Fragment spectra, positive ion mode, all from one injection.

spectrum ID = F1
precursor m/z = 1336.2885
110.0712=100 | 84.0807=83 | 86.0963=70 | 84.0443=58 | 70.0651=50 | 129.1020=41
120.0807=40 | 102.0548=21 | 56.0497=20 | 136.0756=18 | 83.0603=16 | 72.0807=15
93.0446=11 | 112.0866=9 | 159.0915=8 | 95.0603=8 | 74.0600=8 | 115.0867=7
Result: By mass alone: 159.0915 C10H11N2+, 115.0867 C5H11N2O+, 112.0866 C5H10N3+, 110.0712 C5H8N3+, 102.0548 C4H8NO2+, 95.0603 C5H7N2+, 93.0446 C5H5N2+, 86.0963 C5H12N+, 84.0807 C5H10N+, 84.0443 C4H6NO+, 83.0603 C4H7N2+, 74.0600 C3H8NO+, 72.0807 C4H10N+, 70.0651 C4H8N+, 56.0497 C3H6N+. Observed at 4.8 min.

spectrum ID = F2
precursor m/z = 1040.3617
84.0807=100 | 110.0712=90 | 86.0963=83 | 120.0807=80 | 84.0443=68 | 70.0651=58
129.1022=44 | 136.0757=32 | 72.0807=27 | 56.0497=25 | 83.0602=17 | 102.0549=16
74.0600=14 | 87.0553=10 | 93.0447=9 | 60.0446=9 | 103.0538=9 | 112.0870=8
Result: By mass alone: 112.0870 C5H10N3+, 110.0712 C5H8N3+, 103.0538 C8H7+, 102.0549 C4H8NO2+, 93.0447 C5H5N2+, 87.0553 C3H7N2O+, 86.0963 C5H12N+, 84.0807 C5H10N+, 84.0443 C4H6NO+, 83.0602 C4H7N2+, 74.0600 C3H8NO+, 72.0807 C4H10N+, 70.0651 C4H8N+, 60.0446 C2H6NO+, 56.0497 C3H6N+. Observed at 4.8 min.

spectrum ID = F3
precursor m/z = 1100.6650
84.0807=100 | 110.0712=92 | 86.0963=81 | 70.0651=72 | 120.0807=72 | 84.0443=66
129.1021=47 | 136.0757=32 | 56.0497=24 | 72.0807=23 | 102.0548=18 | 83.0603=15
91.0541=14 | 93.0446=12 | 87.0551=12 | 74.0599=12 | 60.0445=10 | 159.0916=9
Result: By mass alone: 159.0916 C10H11N2+, 110.0712 C5H8N3+, 102.0548 C4H8NO2+, 93.0446 C5H5N2+, 91.0541 C7H7+, 87.0551 C3H7N2O+, 86.0963 C5H12N+, 84.0807 C5H10N+, 84.0443 C4H6NO+, 83.0603 C4H7N2+, 74.0599 C3H8NO+, 72.0807 C4H10N+, 70.0651 C4H8N+, 60.0445 C2H6NO+, 56.0497 C3H6N+. Observed at 4.8 min.

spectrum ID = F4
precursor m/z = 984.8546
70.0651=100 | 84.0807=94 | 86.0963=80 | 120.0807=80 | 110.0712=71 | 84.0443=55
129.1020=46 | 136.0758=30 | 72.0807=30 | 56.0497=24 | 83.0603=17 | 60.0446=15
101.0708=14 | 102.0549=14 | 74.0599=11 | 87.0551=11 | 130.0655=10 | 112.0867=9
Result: By mass alone: 130.0655 C9H8N+, 112.0867 C5H10N3+, 110.0712 C5H8N3+, 102.0549 C4H8NO2+, 101.0708 C4H9N2O+, 87.0551 C3H7N2O+, 86.0963 C5H12N+, 84.0807 C5H10N+, 84.0443 C4H6NO+, 83.0603 C4H7N2+, 74.0599 C3H8NO+, 72.0807 C4H10N+, 70.0651 C4H8N+, 60.0446 C2H6NO+, 56.0497 C3H6N+. Observed at 4.8 min.

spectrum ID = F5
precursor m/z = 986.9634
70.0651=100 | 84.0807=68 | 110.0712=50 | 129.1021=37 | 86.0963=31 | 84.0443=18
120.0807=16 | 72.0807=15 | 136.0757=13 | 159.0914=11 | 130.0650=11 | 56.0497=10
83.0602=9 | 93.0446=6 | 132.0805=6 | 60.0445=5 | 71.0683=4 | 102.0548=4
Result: By mass alone: 159.0914 C10H11N2+, 132.0805 C9H10N+, 130.0650 C9H8N+, 110.0712 C5H8N3+, 93.0446 C5H5N2+, 86.0963 C5H12N+, 84.0807 C5H10N+, 84.0443 C4H6NO+, 83.0602 C4H7N2+, 72.0807 C4H10N+, 70.0651 C4H8N+, 56.0497 C3H6N+. Observed at 4.8 min.

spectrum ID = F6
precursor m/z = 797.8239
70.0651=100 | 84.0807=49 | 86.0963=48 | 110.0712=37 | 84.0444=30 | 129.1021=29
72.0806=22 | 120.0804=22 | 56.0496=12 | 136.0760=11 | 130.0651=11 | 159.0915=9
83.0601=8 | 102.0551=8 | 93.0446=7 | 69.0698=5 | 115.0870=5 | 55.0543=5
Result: By mass alone: 159.0915 C10H11N2+, 130.0651 C9H8N+, 110.0712 C5H8N3+, 102.0551 C4H8NO2+, 93.0446 C5H5N2+, 86.0963 C5H12N+, 84.0807 C5H10N+, 84.0444 C4H6NO+, 83.0601 C4H7N2+, 72.0806 C4H10N+, 70.0651 C4H8N+, 69.0698 C5H9+, 56.0496 C3H6N+. Observed at 4.8 min.

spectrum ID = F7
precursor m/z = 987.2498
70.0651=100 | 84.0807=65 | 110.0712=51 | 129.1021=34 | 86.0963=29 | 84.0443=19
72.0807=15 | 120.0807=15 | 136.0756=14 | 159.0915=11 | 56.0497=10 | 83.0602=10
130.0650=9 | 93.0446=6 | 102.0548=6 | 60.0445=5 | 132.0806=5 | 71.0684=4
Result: By mass alone: 159.0915 C10H11N2+, 130.0650 C9H8N+, 110.0712 C5H8N3+, 102.0548 C4H8NO2+, 93.0446 C5H5N2+, 86.0963 C5H12N+, 84.0807 C5H10N+, 84.0443 C4H6NO+, 83.0602 C4H7N2+, 72.0807 C4H10N+, 70.0651 C4H8N+, 56.0497 C3H6N+. Observed at 4.8 min.

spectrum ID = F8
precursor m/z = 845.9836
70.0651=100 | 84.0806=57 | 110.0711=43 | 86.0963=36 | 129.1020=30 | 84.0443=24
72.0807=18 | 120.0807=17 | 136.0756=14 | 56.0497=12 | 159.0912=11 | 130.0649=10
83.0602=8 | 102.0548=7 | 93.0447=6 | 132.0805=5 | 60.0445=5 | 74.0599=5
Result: By mass alone: 159.0912 C10H11N2+, 132.0805 C9H10N+, 130.0649 C9H8N+, 110.0711 C5H8N3+, 102.0548 C4H8NO2+, 93.0447 C5H5N2+, 86.0963 C5H12N+, 84.0806 C5H10N+, 84.0443 C4H6NO+, 83.0602 C4H7N2+, 72.0807 C4H10N+, 70.0651 C4H8N+, 60.0445 C2H6NO+, 56.0497 C3H6N+. Observed at 4.8 min.

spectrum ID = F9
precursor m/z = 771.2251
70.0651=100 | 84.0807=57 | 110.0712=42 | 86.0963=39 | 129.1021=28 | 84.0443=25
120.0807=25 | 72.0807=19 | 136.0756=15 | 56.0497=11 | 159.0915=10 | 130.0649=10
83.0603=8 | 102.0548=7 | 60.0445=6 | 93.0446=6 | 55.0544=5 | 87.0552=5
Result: By mass alone: 159.0915 C10H11N2+, 130.0649 C9H8N+, 110.0712 C5H8N3+, 102.0548 C4H8NO2+, 93.0446 C5H5N2+, 86.0963 C5H12N+, 84.0807 C5H10N+, 84.0443 C4H6NO+, 83.0603 C4H7N2+, 72.0807 C4H10N+, 70.0651 C4H8N+, 60.0445 C2H6NO+, 56.0497 C3H6N+, 55.0544 C4H7+. Observed at 4.9 min.

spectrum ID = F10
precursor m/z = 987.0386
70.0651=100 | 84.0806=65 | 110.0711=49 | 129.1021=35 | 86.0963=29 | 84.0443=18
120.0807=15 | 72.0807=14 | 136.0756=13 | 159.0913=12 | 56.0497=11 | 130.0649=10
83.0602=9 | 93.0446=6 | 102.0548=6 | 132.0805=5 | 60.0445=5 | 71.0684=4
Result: By mass alone: 159.0913 C10H11N2+, 132.0805 C9H10N+, 130.0649 C9H8N+, 110.0711 C5H8N3+, 102.0548 C4H8NO2+, 93.0446 C5H5N2+, 86.0963 C5H12N+, 84.0806 C5H10N+, 84.0443 C4H6NO+, 83.0602 C4H7N2+, 72.0807 C4H10N+, 70.0651 C4H8N+, 56.0497 C3H6N+. Observed at 4.9 min.

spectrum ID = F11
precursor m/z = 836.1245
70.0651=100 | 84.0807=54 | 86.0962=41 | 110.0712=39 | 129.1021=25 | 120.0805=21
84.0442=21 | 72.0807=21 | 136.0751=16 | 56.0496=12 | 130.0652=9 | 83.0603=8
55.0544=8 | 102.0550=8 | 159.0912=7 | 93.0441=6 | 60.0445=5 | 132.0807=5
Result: By mass alone: 159.0912 C10H11N2+, 130.0652 C9H8N+, 110.0712 C5H8N3+, 102.0550 C4H8NO2+, 93.0441 C5H5N2+, 86.0962 C5H12N+, 84.0807 C5H10N+, 84.0442 C4H6NO+, 83.0603 C4H7N2+, 72.0807 C4H10N+, 70.0651 C4H8N+, 56.0496 C3H6N+, 55.0544 C4H7+. Observed at 4.9 min.

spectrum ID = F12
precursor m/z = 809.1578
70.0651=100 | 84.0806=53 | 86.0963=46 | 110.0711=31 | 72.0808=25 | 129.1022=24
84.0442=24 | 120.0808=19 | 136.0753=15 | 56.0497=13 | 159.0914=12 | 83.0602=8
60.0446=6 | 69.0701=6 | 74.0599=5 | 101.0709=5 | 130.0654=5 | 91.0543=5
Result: By mass alone: 159.0914 C10H11N2+, 130.0654 C9H8N+, 110.0711 C5H8N3+, 101.0709 C4H9N2O+, 86.0963 C5H12N+, 84.0806 C5H10N+, 84.0442 C4H6NO+, 83.0602 C4H7N2+, 74.0599 C3H8NO+, 72.0808 C4H10N+, 70.0651 C4H8N+, 69.0701 C5H9+, 60.0446 C2H6NO+, 56.0497 C3H6N+. Observed at 4.9 min.

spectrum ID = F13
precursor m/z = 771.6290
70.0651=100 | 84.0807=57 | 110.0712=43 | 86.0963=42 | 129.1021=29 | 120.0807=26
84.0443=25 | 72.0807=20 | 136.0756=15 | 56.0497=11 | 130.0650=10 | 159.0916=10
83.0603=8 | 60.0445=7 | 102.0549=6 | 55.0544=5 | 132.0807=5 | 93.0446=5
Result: By mass alone: 159.0916 C10H11N2+, 132.0807 C9H10N+, 130.0650 C9H8N+, 110.0712 C5H8N3+, 102.0549 C4H8NO2+, 86.0963 C5H12N+, 84.0807 C5H10N+, 84.0443 C4H6NO+, 83.0603 C4H7N2+, 72.0807 C4H10N+, 70.0651 C4H8N+, 60.0445 C2H6NO+, 56.0497 C3H6N+, 55.0544 C4H7+. Observed at 4.9 min.

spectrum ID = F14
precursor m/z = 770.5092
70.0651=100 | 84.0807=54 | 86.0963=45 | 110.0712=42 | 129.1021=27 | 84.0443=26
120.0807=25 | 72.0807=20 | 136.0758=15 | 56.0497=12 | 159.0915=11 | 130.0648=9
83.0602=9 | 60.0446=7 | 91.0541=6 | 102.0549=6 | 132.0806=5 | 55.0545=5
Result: By mass alone: 159.0915 C10H11N2+, 130.0648 C9H8N+, 110.0712 C5H8N3+, 102.0549 C4H8NO2+, 91.0541 C7H7+, 86.0963 C5H12N+, 84.0807 C5H10N+, 84.0443 C4H6NO+, 83.0602 C4H7N2+, 72.0807 C4H10N+, 70.0651 C4H8N+, 60.0446 C2H6NO+, 56.0497 C3H6N+. Observed at 4.9 min.

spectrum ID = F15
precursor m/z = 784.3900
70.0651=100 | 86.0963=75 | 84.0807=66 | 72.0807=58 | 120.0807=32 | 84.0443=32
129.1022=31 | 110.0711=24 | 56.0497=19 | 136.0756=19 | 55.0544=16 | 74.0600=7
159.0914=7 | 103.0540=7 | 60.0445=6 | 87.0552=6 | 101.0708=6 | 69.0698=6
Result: By mass alone: 159.0914 C10H11N2+, 110.0711 C5H8N3+, 103.0540 C8H7+, 101.0708 C4H9N2O+, 87.0552 C3H7N2O+, 86.0963 C5H12N+, 84.0807 C5H10N+, 84.0443 C4H6NO+, 74.0600 C3H8NO+, 72.0807 C4H10N+, 70.0651 C4H8N+, 69.0698 C5H9+, 60.0445 C2H6NO+, 56.0497 C3H6N+, 55.0544 C4H7+. Observed at 4.9 min.

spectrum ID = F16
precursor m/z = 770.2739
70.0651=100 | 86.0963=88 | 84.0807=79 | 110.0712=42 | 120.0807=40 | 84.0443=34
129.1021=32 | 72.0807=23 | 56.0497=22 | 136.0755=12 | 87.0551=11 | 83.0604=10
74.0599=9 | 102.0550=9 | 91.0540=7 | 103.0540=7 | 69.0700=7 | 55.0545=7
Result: By mass alone: 110.0712 C5H8N3+, 103.0540 C8H7+, 102.0550 C4H8NO2+, 91.0540 C7H7+, 87.0551 C3H7N2O+, 86.0963 C5H12N+, 84.0807 C5H10N+, 84.0443 C4H6NO+, 83.0604 C4H7N2+, 74.0599 C3H8NO+, 72.0807 C4H10N+, 70.0651 C4H8N+, 69.0700 C5H9+, 56.0497 C3H6N+, 55.0545 C4H7+. Observed at 4.9 min.

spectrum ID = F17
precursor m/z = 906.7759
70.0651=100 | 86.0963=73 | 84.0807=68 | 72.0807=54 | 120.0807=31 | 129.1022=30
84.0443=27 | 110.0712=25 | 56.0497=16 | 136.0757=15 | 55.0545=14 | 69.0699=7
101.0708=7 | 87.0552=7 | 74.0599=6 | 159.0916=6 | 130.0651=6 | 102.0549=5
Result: By mass alone: 159.0916 C10H11N2+, 130.0651 C9H8N+, 110.0712 C5H8N3+, 102.0549 C4H8NO2+, 101.0708 C4H9N2O+, 87.0552 C3H7N2O+, 86.0963 C5H12N+, 84.0807 C5H10N+, 84.0443 C4H6NO+, 74.0599 C3H8NO+, 72.0807 C4H10N+, 70.0651 C4H8N+, 69.0699 C5H9+, 56.0497 C3H6N+, 55.0545 C4H7+. Observed at 4.9 min.

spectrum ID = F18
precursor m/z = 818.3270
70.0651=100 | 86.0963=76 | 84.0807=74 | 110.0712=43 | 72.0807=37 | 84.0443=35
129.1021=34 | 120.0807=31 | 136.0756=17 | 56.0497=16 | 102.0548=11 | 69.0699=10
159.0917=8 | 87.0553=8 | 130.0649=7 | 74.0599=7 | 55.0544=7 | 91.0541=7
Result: By mass alone: 159.0917 C10H11N2+, 130.0649 C9H8N+, 110.0712 C5H8N3+, 102.0548 C4H8NO2+, 91.0541 C7H7+, 87.0553 C3H7N2O+, 86.0963 C5H12N+, 84.0807 C5H10N+, 84.0443 C4H6NO+, 74.0599 C3H8NO+, 72.0807 C4H10N+, 70.0651 C4H8N+, 69.0699 C5H9+, 56.0497 C3H6N+, 55.0544 C4H7+. Observed at 4.9 min.

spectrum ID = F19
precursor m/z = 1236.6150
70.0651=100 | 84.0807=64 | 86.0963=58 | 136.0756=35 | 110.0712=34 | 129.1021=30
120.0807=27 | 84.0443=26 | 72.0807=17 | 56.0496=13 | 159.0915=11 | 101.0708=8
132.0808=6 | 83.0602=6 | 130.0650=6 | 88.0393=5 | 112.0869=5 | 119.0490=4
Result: By mass alone: 159.0915 C10H11N2+, 132.0808 C9H10N+, 130.0650 C9H8N+, 110.0712 C5H8N3+, 101.0708 C4H9N2O+, 86.0963 C5H12N+, 84.0807 C5H10N+, 84.0443 C4H6NO+, 83.0602 C4H7N2+, 72.0807 C4H10N+, 70.0651 C4H8N+, 56.0496 C3H6N+. Observed at 5.0 min.

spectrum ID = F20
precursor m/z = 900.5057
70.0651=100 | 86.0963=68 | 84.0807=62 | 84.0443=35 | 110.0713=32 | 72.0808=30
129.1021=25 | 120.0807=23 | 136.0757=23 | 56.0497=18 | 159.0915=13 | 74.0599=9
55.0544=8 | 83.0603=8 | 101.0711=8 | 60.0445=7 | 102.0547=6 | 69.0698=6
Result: By mass alone: 159.0915 C10H11N2+, 110.0713 C5H8N3+, 102.0547 C4H8NO2+, 101.0711 C4H9N2O+, 86.0963 C5H12N+, 84.0807 C5H10N+, 84.0443 C4H6NO+, 83.0603 C4H7N2+, 74.0599 C3H8NO+, 72.0808 C4H10N+, 70.0651 C4H8N+, 69.0698 C5H9+, 60.0445 C2H6NO+, 56.0497 C3H6N+, 55.0544 C4H7+. Observed at 5.0 min.

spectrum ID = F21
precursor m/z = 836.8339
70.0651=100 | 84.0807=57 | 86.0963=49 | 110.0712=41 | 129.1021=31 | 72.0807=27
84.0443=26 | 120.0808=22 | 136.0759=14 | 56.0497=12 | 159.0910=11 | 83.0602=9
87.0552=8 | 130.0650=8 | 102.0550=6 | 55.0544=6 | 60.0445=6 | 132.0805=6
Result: By mass alone: 159.0910 C10H11N2+, 132.0805 C9H10N+, 130.0650 C9H8N+, 110.0712 C5H8N3+, 102.0550 C4H8NO2+, 87.0552 C3H7N2O+, 86.0963 C5H12N+, 84.0807 C5H10N+, 84.0443 C4H6NO+, 83.0602 C4H7N2+, 72.0807 C4H10N+, 70.0651 C4H8N+, 60.0445 C2H6NO+, 56.0497 C3H6N+, 55.0544 C4H7+. Observed at 5.1 min.

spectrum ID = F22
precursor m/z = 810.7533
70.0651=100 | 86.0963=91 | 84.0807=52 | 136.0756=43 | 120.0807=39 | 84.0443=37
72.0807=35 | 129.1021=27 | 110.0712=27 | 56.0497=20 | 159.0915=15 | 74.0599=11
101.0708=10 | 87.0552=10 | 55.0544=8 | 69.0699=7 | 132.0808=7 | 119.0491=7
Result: By mass alone: 159.0915 C10H11N2+, 132.0808 C9H10N+, 110.0712 C5H8N3+, 101.0708 C4H9N2O+, 87.0552 C3H7N2O+, 86.0963 C5H12N+, 84.0807 C5H10N+, 84.0443 C4H6NO+, 74.0599 C3H8NO+, 72.0807 C4H10N+, 70.0651 C4H8N+, 69.0699 C5H9+, 56.0497 C3H6N+, 55.0544 C4H7+. Observed at 5.1 min.

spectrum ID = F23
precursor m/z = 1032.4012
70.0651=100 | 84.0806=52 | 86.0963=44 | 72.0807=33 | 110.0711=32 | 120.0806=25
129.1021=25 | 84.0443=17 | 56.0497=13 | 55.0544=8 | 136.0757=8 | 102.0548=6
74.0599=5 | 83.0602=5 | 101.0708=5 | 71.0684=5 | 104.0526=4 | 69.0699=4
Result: Tentatively Atosiban, CCOc1ccc(CC2NC(=O)CCSSCC(C(=O)N3CCCC3C(=O)NC(CCCN)C(=O)NCC(N)=O)NC(=O)C(CC(N)=O)NC(=O)C(C(C)O)NC(=O)C(C(C)CC)NC2=O)cc1 or a related isomer (C43H67N11O12S2, [M+K]+). Observed at 5.1 min.
Ranked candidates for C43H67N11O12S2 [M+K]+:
  Atosiban, CCOc1ccc(CC2NC(=O)CCSSCC(C(=O)N3CCCC3C(=O)NC(CCCN)C(=O)NCC(N)=O)NC(=O)C(CC(N)=O)NC(=O)C(C(C)O)NC(=O)C(C(C)CC)NC2=O)cc1 (0.38)
  not listed (0.62)
Peak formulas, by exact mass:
  m/z 110.0711 C5H8N3+
  m/z 104.0526 C4H10NS+
  m/z 102.0548 C4H8NO2+
  m/z 101.0708 C4H9N2O+
  m/z 86.0963 C5H12N+
  m/z 84.0806 C5H10N+
  m/z 84.0443 C4H6NO+
  m/z 83.0602 C4H7N2+
  m/z 74.0599 C3H8NO+
  m/z 72.0807 C4H10N+
  m/z 70.0651 C4H8N+
  m/z 69.0699 C5H9+
  m/z 56.0497 C3H6N+
  m/z 55.0544 C4H7+

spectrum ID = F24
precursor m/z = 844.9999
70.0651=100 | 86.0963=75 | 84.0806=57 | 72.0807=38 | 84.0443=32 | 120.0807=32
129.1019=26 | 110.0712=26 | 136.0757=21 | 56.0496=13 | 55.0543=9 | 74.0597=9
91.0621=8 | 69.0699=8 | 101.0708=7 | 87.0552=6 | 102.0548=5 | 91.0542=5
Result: By mass alone: 110.0712 C5H8N3+, 102.0548 C4H8NO2+, 101.0708 C4H9N2O+, 91.0542 C7H7+, 87.0552 C3H7N2O+, 86.0963 C5H12N+, 84.0806 C5H10N+, 84.0443 C4H6NO+, 74.0597 C3H8NO+, 72.0807 C4H10N+, 70.0651 C4H8N+, 69.0699 C5H9+, 56.0496 C3H6N+, 55.0543 C4H7+. Observed at 5.1 min.

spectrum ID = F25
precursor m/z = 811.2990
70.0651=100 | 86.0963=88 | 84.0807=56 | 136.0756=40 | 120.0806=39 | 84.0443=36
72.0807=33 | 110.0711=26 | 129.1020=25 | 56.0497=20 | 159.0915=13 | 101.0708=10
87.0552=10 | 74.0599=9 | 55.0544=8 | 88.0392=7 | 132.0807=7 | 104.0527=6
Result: By mass alone: 159.0915 C10H11N2+, 132.0807 C9H10N+, 110.0711 C5H8N3+, 101.0708 C4H9N2O+, 88.0392 C3H6NO2+, 87.0552 C3H7N2O+, 86.0963 C5H12N+, 84.0807 C5H10N+, 84.0443 C4H6NO+, 74.0599 C3H8NO+, 72.0807 C4H10N+, 70.0651 C4H8N+, 56.0497 C3H6N+, 55.0544 C4H7+. Observed at 5.1 min.

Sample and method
Species: Mus musculus
Instrument: Q Exactive
Run details: material: liver; genotype: wild type; extract: 70% methanol
Dataset: BAAT knockout mouse metabolome
